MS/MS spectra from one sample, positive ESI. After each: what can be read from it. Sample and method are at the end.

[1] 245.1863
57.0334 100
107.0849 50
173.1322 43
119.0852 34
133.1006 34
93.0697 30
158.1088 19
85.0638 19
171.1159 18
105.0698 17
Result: C17H25O+; most likely C17H24O as [M+H]+. No structure assigned. It comes off at 8.4 min.
Peaks: 57.0334 C3H5O+; 85.0638 C5H9O+; 93.0697 C7H9+; 105.0698 C8H9+; 107.0849 C8H11+; 119.0852 C9H11+; 133.1006 C10H13+; 158.1088 C12H14+•; 171.1159 C13H15+ (C4H10O lost); 173.1322 C13H17+ (C4H8O lost)

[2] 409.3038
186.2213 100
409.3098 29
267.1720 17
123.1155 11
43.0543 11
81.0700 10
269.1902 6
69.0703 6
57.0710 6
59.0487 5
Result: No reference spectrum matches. Formula: undetermined. By mass alone: 81.0700 C6H9+, 69.0703 C5H9+, 59.0487 C3H7O+, 43.0543 C3H7+. It comes off at 8.5 min.

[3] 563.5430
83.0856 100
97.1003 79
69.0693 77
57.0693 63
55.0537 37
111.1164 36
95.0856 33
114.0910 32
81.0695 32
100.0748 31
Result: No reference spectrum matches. Formula: undetermined. By mass alone: 111.1164 C8H15+, 97.1003 C7H13+, 95.0856 C7H11+, 83.0856 C6H11+, 81.0695 C6H9+, 69.0693 C5H9+, 57.0693 C4H9+, 55.0537 C4H7+. It comes off at 8.5 min.

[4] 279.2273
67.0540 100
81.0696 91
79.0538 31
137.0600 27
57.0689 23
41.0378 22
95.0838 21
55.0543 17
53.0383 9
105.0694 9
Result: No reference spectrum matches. Formula candidates: C13H31N2O4+ 0.25. By mass alone: 79.0538 C6H7+, 67.0540 C5H7+, 57.0689 C4H9+, 55.0543 C4H7+, 53.0383 C4H5+, 41.0378 C3H5+. It comes off at 8.4 min.

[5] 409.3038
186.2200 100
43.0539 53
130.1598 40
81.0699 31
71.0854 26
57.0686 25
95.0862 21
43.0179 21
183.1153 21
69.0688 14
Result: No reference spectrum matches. Formula: undetermined. By mass alone: 130.1598 C8H20N+, 95.0862 C7H11+, 81.0699 C6H9+, 71.0854 C5H11+, 69.0688 C5H9+, 43.0539 C3H7+, 43.0179 C2H3O+. It comes off at 8.5 min.

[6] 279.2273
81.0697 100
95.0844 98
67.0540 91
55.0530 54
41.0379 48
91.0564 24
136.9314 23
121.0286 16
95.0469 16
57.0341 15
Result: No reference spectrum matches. Formula candidates: C13H31N2O4+ 0.42. By mass alone: 67.0540 C5H7+, 57.0341 C3H5O+, 41.0379 C3H5+. It comes off at 8.5 min.

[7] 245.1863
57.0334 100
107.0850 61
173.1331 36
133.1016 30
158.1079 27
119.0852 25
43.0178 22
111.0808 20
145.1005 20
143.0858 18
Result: C17H25O+; most likely C17H24O as [M+H]+. No structure assigned. It comes off at 8.4 min.
Peaks: 43.0178 C2H3O+; 57.0334 C3H5O+; 107.0850 C8H11+; 111.0808 C7H11O+; 119.0852 C9H11+; 133.1016 C10H13+; 143.0858 C11H11+; 145.1005 C11H13+; 158.1079 C12H14+•; 173.1331 C13H17+ (C4H8O lost)

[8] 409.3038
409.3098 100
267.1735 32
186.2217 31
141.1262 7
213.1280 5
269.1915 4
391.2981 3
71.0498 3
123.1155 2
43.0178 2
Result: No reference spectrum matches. Formula: undetermined. By mass alone: 71.0498 C4H7O+, 43.0178 C2H3O+. It comes off at 8.4 min.

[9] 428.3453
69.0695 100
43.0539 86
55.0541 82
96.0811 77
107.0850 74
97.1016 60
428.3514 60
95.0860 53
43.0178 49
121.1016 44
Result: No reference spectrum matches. Formula candidates: C23H46N3O4+ 0.09. By mass alone: 121.1016 C9H13+, 107.0850 C8H11+, 97.1016 C7H13+, 96.0811 C6H10N+, 95.0860 C7H11+, 69.0695 C5H9+, 55.0541 C4H7+, 43.0539 C3H7+, 43.0178 C2H3O+. It comes off at 8.4 min.

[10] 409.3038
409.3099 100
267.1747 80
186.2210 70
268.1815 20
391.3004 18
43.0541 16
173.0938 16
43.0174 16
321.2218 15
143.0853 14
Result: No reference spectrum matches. Formula candidates: C23H41N2O4+ 0.14. By mass alone: 143.0853 C11H11+, 43.0541 C3H7+, 43.0174 C2H3O+. It comes off at 8.4 min.

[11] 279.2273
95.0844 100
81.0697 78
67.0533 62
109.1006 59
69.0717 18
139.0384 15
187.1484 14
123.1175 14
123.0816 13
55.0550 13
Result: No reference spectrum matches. Formula candidates: C13H31N2O4+ 0.25. By mass alone: 55.0550 C4H7+. It comes off at 8.5 min.

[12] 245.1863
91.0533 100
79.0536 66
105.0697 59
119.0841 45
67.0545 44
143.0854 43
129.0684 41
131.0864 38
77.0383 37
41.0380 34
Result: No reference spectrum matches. Formula candidates: C12H25N2O3+ 0.10. By mass alone: 79.0536 C6H7+, 67.0545 C5H7+, 41.0380 C3H5+. It comes off at 8.4 min.

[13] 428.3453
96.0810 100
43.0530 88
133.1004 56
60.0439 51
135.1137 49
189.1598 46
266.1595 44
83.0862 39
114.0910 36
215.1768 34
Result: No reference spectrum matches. Formula: undetermined. By mass alone: 133.1004 C10H13+, 96.0810 C6H10N+, 83.0862 C6H11+, 60.0439 C2H6NO+. It comes off at 8.5 min.

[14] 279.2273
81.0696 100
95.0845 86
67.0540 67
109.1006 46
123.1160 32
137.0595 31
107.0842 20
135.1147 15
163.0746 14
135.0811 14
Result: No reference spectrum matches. Formula candidates: C13H31N2O4+ 0.08. By mass alone: 67.0540 C5H7+. It comes off at 8.4 min.

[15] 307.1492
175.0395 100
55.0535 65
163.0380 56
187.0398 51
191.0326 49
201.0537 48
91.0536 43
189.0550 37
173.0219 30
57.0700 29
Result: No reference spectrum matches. Formula: undetermined. By mass alone: 91.0536 C7H7+, 57.0700 C4H9+, 55.0535 C4H7+. Possible markers: 91.0536 (benzyl or tropylium). It comes off at 8.5 min.

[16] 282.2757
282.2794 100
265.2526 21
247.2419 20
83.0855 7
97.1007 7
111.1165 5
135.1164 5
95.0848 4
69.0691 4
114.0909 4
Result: Tentatively the lipid FA 18:1 amide (C18H35NO, [M+H]+). It comes off at 8.5 min.
Peaks: 69.0691 C5H9+; 83.0855 C6H11+; 95.0848 C7H11+; 97.1007 C7H13+; 111.1165 C8H15+; 114.0909 C6H12NO+; 135.1164 C10H15+; 247.2419 C18H31+ (H2O + NH3 lost); 265.2526 C18H33O+ (NH3 lost); 282.2794 precursor

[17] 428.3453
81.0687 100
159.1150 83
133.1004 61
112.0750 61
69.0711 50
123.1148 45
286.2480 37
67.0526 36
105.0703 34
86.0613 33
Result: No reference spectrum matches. Formula: undetermined. By mass alone: 133.1004 C10H13+, 105.0703 C8H9+. It comes off at 8.5 min.

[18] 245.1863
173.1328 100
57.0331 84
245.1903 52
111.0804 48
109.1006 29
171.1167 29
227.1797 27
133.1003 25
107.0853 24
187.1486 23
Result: C17H25O+; most likely C17H24O as [M+H]+. No structure assigned. It comes off at 8.4 min.
Peaks: 57.0331 C3H5O+; 107.0853 C8H11+; 109.1006 C8H13+; 111.0804 C7H11O+; 133.1003 C10H13+; 171.1167 C13H15+ (C4H10O lost); 173.1328 C13H17+ (C4H8O lost); 187.1486 C14H19+ (C3H6O lost); 227.1797 C17H23+ (H2O lost); 245.1903 precursor

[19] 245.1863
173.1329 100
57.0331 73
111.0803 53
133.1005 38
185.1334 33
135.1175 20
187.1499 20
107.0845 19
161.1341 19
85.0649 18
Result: C17H25O+; most likely C17H24O as [M+H]+. No structure assigned. It comes off at 8.4 min.
Peaks: 57.0331 C3H5O+; 85.0649 C5H9O+; 107.0845 C8H11+; 111.0803 C7H11O+; 133.1005 C10H13+; 135.1175 C10H15+; 173.1329 C13H17+ (C4H8O lost); 185.1334 C14H17+ (C3H8O lost)

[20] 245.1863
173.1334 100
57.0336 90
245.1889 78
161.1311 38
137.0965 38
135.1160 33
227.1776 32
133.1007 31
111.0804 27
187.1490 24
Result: C17H25O+; most likely C17H24O as [M+H]+. No structure assigned. It comes off at 8.4 min.
Peaks: 57.0336 C3H5O+; 111.0804 C7H11O+; 133.1007 C10H13+; 135.1160 C10H15+; 137.0965 C9H13O+; 161.1311 C12H17+ (C5H8O lost); 173.1334 C13H17+ (C4H8O lost); 187.1490 C14H19+ (C3H6O lost); 227.1776 C17H23+ (H2O lost); 245.1889 precursor

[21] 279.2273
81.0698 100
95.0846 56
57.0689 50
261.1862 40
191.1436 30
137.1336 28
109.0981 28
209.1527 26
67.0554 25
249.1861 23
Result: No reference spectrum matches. Formula: undetermined. By mass alone: 57.0689 C4H9+. It comes off at 8.5 min.

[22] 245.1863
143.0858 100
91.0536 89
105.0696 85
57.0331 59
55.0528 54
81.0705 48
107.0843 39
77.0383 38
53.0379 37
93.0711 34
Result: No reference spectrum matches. Formula candidates: C12H25N2O3+ 0.09. By mass alone: 81.0705 C6H9+, 57.0331 C3H5O+, 53.0379 C4H5+. It comes off at 8.4 min.

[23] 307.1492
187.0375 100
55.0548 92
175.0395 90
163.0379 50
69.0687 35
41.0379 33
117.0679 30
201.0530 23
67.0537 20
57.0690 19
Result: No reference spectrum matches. Formula: undetermined. By mass alone: 69.0687 C5H9+, 67.0537 C5H7+, 57.0690 C4H9+, 55.0548 C4H7+, 41.0379 C3H5+. It comes off at 8.4 min.

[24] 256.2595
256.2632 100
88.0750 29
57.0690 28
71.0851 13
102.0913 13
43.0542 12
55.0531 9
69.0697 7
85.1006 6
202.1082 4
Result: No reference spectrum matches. Formula: undetermined. By mass alone: 55.0531 C4H7+, 43.0542 C3H7+. It comes off at 8.4 min.

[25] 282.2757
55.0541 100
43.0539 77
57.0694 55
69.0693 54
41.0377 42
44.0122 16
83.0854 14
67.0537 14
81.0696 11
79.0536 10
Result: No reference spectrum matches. Formula: undetermined. By mass alone: 81.0696 C6H9+, 79.0536 C6H7+, 69.0693 C5H9+, 67.0537 C5H7+, 57.0694 C4H9+, 55.0541 C4H7+, 43.0539 C3H7+, 41.0377 C3H5+. It comes off at 8.5 min.

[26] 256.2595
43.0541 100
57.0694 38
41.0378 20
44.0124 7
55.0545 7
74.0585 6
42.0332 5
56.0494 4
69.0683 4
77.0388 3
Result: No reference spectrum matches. Formula: undetermined. By mass alone: 55.0545 C4H7+, 43.0541 C3H7+, 41.0378 C3H5+. It comes off at 8.4 min.

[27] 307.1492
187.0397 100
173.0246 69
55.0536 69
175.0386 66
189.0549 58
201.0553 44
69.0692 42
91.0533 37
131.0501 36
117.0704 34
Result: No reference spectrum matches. Formula: undetermined. By mass alone: 117.0704 C9H9+, 69.0692 C5H9+, 55.0536 C4H7+. It comes off at 8.5 min.

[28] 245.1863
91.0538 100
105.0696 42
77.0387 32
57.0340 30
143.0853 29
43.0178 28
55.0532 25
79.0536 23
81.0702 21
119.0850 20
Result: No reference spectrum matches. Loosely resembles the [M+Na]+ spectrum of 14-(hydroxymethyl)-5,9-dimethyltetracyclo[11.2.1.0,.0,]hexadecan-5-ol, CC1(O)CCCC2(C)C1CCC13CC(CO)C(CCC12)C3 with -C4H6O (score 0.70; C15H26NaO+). Formula candidates: C12H25N2O3+ 0.19. By mass alone: 81.0702 C6H9+, 79.0536 C6H7+, 57.0340 C3H5O+, 55.0532 C4H7+, 43.0178 C2H3O+. It comes off at 8.4 min.

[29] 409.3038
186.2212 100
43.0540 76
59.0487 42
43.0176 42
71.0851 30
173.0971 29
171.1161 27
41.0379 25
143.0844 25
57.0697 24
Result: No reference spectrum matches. Formula candidates: C23H41N2O4+ 0.35. By mass alone: 171.1161 C13H15+, 71.0851 C5H11+, 59.0487 C3H7O+, 57.0697 C4H9+, 43.0540 C3H7+, 43.0176 C2H3O+, 41.0379 C3H5+. It comes off at 8.4 min.

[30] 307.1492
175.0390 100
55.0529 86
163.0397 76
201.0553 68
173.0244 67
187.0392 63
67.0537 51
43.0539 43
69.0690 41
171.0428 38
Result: Best ion formula, uncertain: C15H24NaO5+. This spectrum alone may not be enough to confirm it. It comes off at 8.4 min.
Peaks: 43.0539 C3H7+; 67.0537 C5H7+; 69.0690 C5H9+; 163.0397 C9H7O3+

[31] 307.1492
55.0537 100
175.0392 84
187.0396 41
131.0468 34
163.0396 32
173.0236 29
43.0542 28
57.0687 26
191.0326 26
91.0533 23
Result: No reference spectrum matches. Formula: undetermined. By mass alone: 57.0687 C4H9+, 55.0537 C4H7+, 43.0542 C3H7+. It comes off at 8.4 min.

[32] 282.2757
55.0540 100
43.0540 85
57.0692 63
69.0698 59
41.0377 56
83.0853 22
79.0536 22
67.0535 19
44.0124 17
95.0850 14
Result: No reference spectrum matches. Formula: undetermined. By mass alone: 79.0536 C6H7+, 69.0698 C5H9+, 67.0535 C5H7+, 57.0692 C4H9+, 55.0540 C4H7+, 43.0540 C3H7+, 41.0377 C3H5+. It comes off at 8.5 min.

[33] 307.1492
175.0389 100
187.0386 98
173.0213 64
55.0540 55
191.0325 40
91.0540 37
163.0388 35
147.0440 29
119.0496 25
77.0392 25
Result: Best ion formula, uncertain: C15H24NaO5+. This spectrum alone may not be enough to confirm it. It comes off at 8.4 min.

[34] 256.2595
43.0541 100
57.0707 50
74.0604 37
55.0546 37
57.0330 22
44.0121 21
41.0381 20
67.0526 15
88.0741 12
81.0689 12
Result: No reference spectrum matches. Formula: undetermined. By mass alone: 55.0546 C4H7+, 43.0541 C3H7+, 41.0381 C3H5+. It comes off at 8.4 min.

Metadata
Organism or sample type: Penicillium atrosanguineum
MS platform: 6545 Q-TOF LC/MS
Preparation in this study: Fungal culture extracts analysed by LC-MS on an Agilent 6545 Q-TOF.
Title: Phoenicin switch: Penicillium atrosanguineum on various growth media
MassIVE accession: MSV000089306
